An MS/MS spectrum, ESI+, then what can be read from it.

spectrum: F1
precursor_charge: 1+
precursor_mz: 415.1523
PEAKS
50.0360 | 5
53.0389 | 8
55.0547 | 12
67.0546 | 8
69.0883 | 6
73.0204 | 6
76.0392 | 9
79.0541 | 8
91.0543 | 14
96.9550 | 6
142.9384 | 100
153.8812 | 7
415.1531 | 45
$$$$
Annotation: By mass alone: 91.0543 C7H7+, 79.0541 C6H7+, 76.0392 C2H6NO2+, 67.0546 C5H7+, 55.0547 C4H7+, 53.0389 C4H5+. RT = 8.6 min

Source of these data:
Organism: Homo sapiens
MS platform: Q Exactive
Study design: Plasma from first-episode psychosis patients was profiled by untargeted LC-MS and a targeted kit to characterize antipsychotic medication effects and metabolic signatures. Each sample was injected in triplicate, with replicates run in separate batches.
Material: plasma
Clinical group: first episode psychosis
Study: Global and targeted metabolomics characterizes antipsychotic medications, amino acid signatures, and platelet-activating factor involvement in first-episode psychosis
